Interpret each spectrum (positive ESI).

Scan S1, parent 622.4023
strong (>30%): 89.0599 [C4H9O2+] 103.0756 [C5H11O2+] 133.0862 147.1019 [C7H15O3+]
medium (5-30%): 87.0443 [C4H7O2+] 117.0911 [C6H13O2+] 177.1125 [C8H17O4+]
weak (<5%): 131.0705 [C6H11O3+] 605.3770
-> [M+NH4]+ of C27H56O14; best candidate, uncertain: COCCOCCOCCOCCOCCOCCOCCOCCOCCOCCOCCOCCOCCO. Likely class: Organooxygen compounds. RT = 5.1 min.
Structure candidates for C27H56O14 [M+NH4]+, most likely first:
- 0.65 COCCOCCOCCOCCOCCOCCOCCOCCOCCOCCOCCOCCOCCO
- 0.35 not listed

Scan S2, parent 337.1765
strong (>30%): 164.0708 [C9H10NO2+] 182.0814 [C9H12NO3+]
medium (5-30%): 124.0759 [C7H10NO+] 136.0759 [C8H10NO+]
-> Likely formula C17H24N2O5 ([M+H]+, ion C17H25N2O5+). This scan alone may not settle the call. RT = 5.0 min

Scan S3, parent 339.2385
strong (>30%): 89.0599 [C4H9O2+]
medium (5-30%): 81.0702 [C6H9+] 87.0443 [C4H7O2+] 99.0442 [C5H7O2+] 103.0756 [C5H11O2+] 107.0856 [C8H11+] 109.0649 [C7H9O+] 147.1018 [C7H15O3+] 303.1602 321.1720
-> Likely formula C16H34O7 ([M+H]+, ion C16H35O7+). Likely class: Organooxygen compounds. This scan alone may not settle the call. RT = 5.1 min

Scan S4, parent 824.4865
strong (>30%): 87.0443 [C4H7O2+] 89.0600 [C4H9O2+] 133.0863
medium (5-30%): 83.0494 [C5H7O+] 99.0443 [C5H7O2+] 111.0443 [C6H7O2+] 125.0600 [C7H9O2+] 131.0706 [C6H11O3+] 155.0707 [C8H11O3+] 177.1125 [C8H17O4+]
-> Ion formula probably C36H74NO19+. RT = 5.1 min.
Structure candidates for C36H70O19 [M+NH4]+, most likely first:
- 0.09 OCCOCCOCCOCCOCCOCCOCCOCCOC1COC2C(OCCOCCOCCOCCOCCOCCOCCO)COC12 (in silico)
- 0.03 OCCOCCOCCOCCOCCOCCOCCOCCOCCOC1COC2C(OCCOCCOCCOCCOCCOCCO)COC12 (in silico)
- 0.88 not listed

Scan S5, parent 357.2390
strong (>30%): 357.2396 [C18H33N2O5+ precursor]
medium (5-30%): 89.0599 278.1758 [C16H24NO3+ (C2H9NO2 lost)] 296.1864 [C16H26NO4+ (C2H7NO lost)] 339.2295
weak (<5%): 81.0702 [C6H9+] 90.0633 147.1017 [C7H15O3+] 250.1808 [C15H24NO2+] 268.1911 [C15H26NO3+ (C3H7NO2 lost)]
-> Ion formula probably C18H33N2O5+. The call may need more than this one scan. RT = 5.2 min

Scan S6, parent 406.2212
strong (>30%): 89.0599 [C4H9O2+] 107.0260 [C4H8ClO+] 133.0862 151.0524 [C6H12ClO2+] 195.0788 [C8H16ClO3+] 389.1947 [C16H34ClO8+ (NH3 lost)]
medium (5-30%): 87.0443 [C4H7O2+] 148.0761 177.1126 [C8H17O4+]
weak (<5%): 239.1068
-> [M+NH4]+ of C16H33ClO8; best candidate, uncertain: OCCOCCOCCOCCOCCOCCOCCOCCCl. Likely class: Organooxygen compounds. RT = 5.0 min.
Structure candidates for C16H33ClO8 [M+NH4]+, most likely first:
- 0.66 OCCOCCOCCOCCOCCOCCOCCOCCCl
- 0.34 not listed

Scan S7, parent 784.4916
strong (>30%): 89.0599 [C4H9O2+ from *CCOCCO] 133.0861
medium (5-30%): 87.0443 [C4H7O2+] 131.0705 [C6H11O3+] 177.1124 [C8H17O4+ from *CCOCCOCCOCCO]
weak (<5%): 175.0969
-> [M+NH4]+ of C34H70O18, probably HO-PEG17-OH, OCCOCCOCCOCCOCCOCCOCCOCCOCCOCCOCCOCCOCCOCCOCCOCCOCCO. Likely class: Organooxygen compounds. RT = 5.1 min.
Structure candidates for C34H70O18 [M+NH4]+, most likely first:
- 0.87 HO-PEG17-OH, OCCOCCOCCOCCOCCOCCOCCOCCOCCOCCOCCOCCOCCOCCOCCOCCOCCO
- 0.13 not listed

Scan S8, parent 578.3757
strong (>30%): 89.0599 [C4H9O2+] 103.0756 [C5H11O2+ from *CCOCCOC] 133.0862 147.1019 [C7H15O3+ from *CCOCCOCCOC]
medium (5-30%): 87.0443 [C4H7O2+] 177.1125 [C8H17O4+] 561.3486 [C25H53O13+ (NH3 lost)]
weak (<5%): 117.0912 [C6H13O2+] 131.0704 221.1388
-> [M+NH4]+ of C25H52O13, probably COCCOCCOCCOCCOCCOCCOCCOCCOCCOCCOCCOCCO. Likely class: Organooxygen compounds. RT = 5.0 min.
Structure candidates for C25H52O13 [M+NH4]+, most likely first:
- 0.70 COCCOCCOCCOCCOCCOCCOCCOCCOCCOCCOCCOCCO
- 0.30 not listed

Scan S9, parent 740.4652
strong (>30%): 89.0599 [C4H9O2+ from *CCOCCO] 133.0861
medium (5-30%): 87.0443 [C4H7O2+] 131.0706 [C6H11O3+] 177.1124 [C8H17O4+ from *CCOCCOCCOCCO]
weak (<5%): 175.0968
-> [M+NH4]+ of C32H66O17, probably HO-PEG16-OH, OCCOCCOCCOCCOCCOCCOCCOCCOCCOCCOCCOCCOCCOCCOCCOCCO. RT = 5.0 min.
Structure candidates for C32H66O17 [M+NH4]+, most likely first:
- 0.84 HO-PEG16-OH, OCCOCCOCCOCCOCCOCCOCCOCCOCCOCCOCCOCCOCCOCCOCCOCCO
- 0.16 not listed

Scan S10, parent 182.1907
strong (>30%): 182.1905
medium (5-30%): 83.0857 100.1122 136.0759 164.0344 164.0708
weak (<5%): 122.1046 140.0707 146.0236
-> Ion formula C12H24N+; adduct and structure open. This scan alone may not settle the call. RT = 5.0 min

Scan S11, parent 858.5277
strong (>30%): 89.0599 [C4H9O2+] 133.0861
medium (5-30%): 87.0443 [C4H7O2+] 101.0598 [C5H9O2+] 131.0703 [C6H11O3+] 177.1125 [C8H17O4+]
weak (<5%): 145.0863 [C7H13O3+]
-> Ion formula probably C37H80NO20+. RT = 5.0 min

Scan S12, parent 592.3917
strong (>30%): 89.0599 [C4H9O2+] 117.0548 [C5H9O3+] 133.0861
medium (5-30%): 87.0443 [C4H7O2+] 131.0705 [C6H11O3+] 177.1124 [C8H17O4+]
weak (<5%): 103.0755 147.1017 161.0810 459.2806
-> Tentatively OCCOCCOCCOCCOCCOCCCCOCCOCCOCCOCCOCCOCCO or a related isomer (C26H54O13, [M+NH4]+). RT = 5.1 min

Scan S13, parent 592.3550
strong (>30%): 89.0599 [C4H9O2+] 133.0862
medium (5-30%): 87.0443 [C4H7O2+] 103.0392 [C4H7O3+] 103.0755 [C5H11O2+] 117.0548 [C5H9O3+] 131.0705 [C6H11O3+] 147.1018 [C7H15O3+] 177.1125 [C8H17O4+] 205.1076 [C9H17O5+]
-> Likely formula C25H50O14 ([M+NH4]+, ion C25H54NO14+). Likely class: Carboxylic acids and derivatives. RT = 5.0 min.
Structure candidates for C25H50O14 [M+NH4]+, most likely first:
- 0.13 O=C(O)CCOCCOCCOCCOCCOCCOCCOCCOCCOCCOCCOCCO
- 0.12 O=COCCOCCOCCOCCOCCOCCOCCOCCOCCOCCOCCOCCO (in silico)
- 0.09 COC(=O)COCCOCCOCCOCCOCCOCCOCCOCCOCCOCCOCCO
- 0.66 not listed

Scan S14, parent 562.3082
strong (>30%): 103.0391 [C4H7O3+] 117.0547 [C5H9O3+]
medium (5-30%): 87.0442 [C4H7O2+] 89.0598 [C4H9O2+] 103.0754 [C5H11O2+] 133.0860 147.0653 [C6H11O4+] 161.0810 [C7H13O4+]
-> [M+NH4]+ of C23H44O14; best candidate, uncertain: COC(=O)COCCOCCOCCOCCOCCOCCOCCOCCOCCOCC(=O)O. Likely class: Carboxylic acids and derivatives. RT = 5.0 min.
Structure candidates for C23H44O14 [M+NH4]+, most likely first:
- 0.63 COC(=O)COCCOCCOCCOCCOCCOCCOCCOCCOCCOCC(=O)O
- 0.37 not listed

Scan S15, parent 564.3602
strong (>30%): 87.0443 [C4H7O2+] 89.0599 [C4H9O2+ from *CCOCCO]
medium (5-30%): 95.0493 [C6H7O+] 113.0599 [C6H9O2+] 117.0548 [C5H9O3+] 131.0706 [C6H11O3+] 133.0862 177.1125 [C8H17O4+ from *CCOCCOCCOCCO]
weak (<5%): 157.0863 [C8H13O3+] 175.0969 [C8H15O4+]
-> [M+NH4]+ of C24H50O13, probably dodecaethylene glycol, OCCOCCOCCOCCOCCOCCOCCOCCOCCOCCOCCOCCO. Likely class: Organooxygen compounds. RT = 5.1 min.
Structure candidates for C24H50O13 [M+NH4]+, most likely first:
- 0.86 dodecaethylene glycol, OCCOCCOCCOCCOCCOCCOCCOCCOCCOCCOCCOCCO
- 0.14 not listed

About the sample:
Source given for the study: environmental samples
Mass spectrometer: Q Exactive
Preparation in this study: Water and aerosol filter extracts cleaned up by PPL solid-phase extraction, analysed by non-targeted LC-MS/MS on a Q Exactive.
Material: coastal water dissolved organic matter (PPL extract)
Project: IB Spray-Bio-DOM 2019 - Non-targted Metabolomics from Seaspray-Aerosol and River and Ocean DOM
